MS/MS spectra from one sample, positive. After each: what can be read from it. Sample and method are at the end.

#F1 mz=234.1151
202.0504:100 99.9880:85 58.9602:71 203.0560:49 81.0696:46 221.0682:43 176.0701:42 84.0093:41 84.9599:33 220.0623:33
Tentative composition C13H16NO3+. Some main peaks are unassigned, so the spectrum may be mixed. RT 23.2 min.

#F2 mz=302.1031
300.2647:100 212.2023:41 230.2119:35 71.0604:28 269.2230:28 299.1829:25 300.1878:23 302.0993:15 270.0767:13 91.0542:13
By mass alone: 91.0542 C7H7+, 71.0604 C3H7N2+. RT 23.4 min.

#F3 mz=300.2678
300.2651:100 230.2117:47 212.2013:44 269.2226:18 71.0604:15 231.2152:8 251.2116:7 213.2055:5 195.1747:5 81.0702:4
Neutral losses: CH5N to 269.2226. By mass alone: 81.0702 C6H9+, 71.0604 C3H7N2+. Ranked ion formulas (unconfirmed): C16H34N3O2+ (score 0.22, explains 82%). RT 23.3 min.

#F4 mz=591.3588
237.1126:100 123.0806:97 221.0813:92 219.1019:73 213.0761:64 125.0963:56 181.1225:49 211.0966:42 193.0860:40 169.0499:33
Ranked ion formulas (unconfirmed): C33H51O9+ (score 0.27, explains 100%). RT 24.0 min.

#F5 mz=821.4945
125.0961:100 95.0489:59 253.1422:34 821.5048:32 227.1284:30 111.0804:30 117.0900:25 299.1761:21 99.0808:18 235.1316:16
Unassigned. RT 23.2 min.

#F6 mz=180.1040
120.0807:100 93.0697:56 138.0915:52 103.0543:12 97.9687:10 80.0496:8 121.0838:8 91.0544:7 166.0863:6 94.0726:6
Neutral losses: C2H2O to 138.0915, C2H4O2 to 120.0807. C10H14NO2+; most likely C10H13NO2 as [M+H]+. No structure assigned. (p = 0.90). RT 23.2 min.

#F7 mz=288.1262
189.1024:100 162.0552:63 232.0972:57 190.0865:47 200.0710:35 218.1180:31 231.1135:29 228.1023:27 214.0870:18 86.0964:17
Neutral losses: C2H4O2 to 228.1023. Tentative composition C16H18NO4+. (p = 0.65). RT 23.7 min.

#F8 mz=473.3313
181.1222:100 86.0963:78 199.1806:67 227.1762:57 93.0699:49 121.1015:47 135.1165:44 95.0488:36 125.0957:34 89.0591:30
By mass alone: 135.1165 C10H15+, 121.1015 C9H13+, 93.0699 C7H9+, 89.0591 C4H9O2+, 86.0963 C5H12N+. RT 23.2 min.

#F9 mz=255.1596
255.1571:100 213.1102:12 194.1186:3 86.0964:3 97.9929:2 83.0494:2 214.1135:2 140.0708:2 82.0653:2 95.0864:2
Neutral losses: C3H6 to 213.1102. By mass alone: 95.0864 C7H11+, 86.0964 C5H12N+, 82.0653 C5H8N+. RT 23.8 min.

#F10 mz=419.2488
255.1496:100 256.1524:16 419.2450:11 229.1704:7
C25H31N4O2+; most likely C25H30N4O2 as [M+H]+. No structure assigned. (p = 0.73). RT 23.3 min.

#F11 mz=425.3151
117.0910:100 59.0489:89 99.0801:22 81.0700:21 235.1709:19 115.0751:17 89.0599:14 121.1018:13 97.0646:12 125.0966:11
Likely PPG (7), CC(O)COC(C)COC(C)COC(C)COC(C)COC(C)COC(C)CO (C21H44O8, [M+H]+). (p = 0.83). RT 23.9 min.
Structure candidates for C21H44O8 [M+H]+, most likely first: PPG (7), CC(O)COC(C)COC(C)COC(C)COC(C)COC(C)COC(C)CO, p=0.83; not listed, p=0.17

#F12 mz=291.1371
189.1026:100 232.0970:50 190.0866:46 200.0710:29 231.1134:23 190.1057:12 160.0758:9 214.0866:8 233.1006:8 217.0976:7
Neutral losses: C2H4O2 to 231.1134, C3H9NO2 to 200.0710. Tentatively COC(=O)C(Cc1c[nH]c2ccc(OC)cc12)NC(C)=O or a related isomer (C15H18N2O4, [M+H]+). (p = 0.52). RT 23.6 min.
Structure candidates for C15H18N2O4 [M+H]+, most likely first: COC(=O)C(Cc1c[nH]c2ccc(OC)cc12)NC(C)=O, p=0.31; not listed, p=0.69

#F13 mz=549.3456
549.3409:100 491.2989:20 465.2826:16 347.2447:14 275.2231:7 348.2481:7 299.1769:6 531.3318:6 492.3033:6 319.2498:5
Neutral losses: H2O to 531.3318. Ranked ion formulas (unconfirmed): C26H49N2O10+ (score 0.09, explains 88%). RT 23.3 min.

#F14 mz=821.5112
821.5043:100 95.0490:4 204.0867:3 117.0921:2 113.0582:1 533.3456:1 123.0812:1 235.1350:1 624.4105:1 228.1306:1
By mass alone: 123.0812 C8H11O+, 117.0921 C6H13O2+. RT 23.8 min.

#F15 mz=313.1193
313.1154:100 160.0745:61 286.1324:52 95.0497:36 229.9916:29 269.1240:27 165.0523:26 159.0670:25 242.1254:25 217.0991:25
Ion formula C15H18N2NaO4+; adduct and structure open. Another ion of the same compound would help confirm this. RT 23.5 min.

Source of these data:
Source: Nocardia
MS platform: maXis
Preparation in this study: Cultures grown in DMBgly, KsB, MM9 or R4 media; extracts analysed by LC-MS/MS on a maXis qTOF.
Medium: MM9
Strain: IFM0406
Project: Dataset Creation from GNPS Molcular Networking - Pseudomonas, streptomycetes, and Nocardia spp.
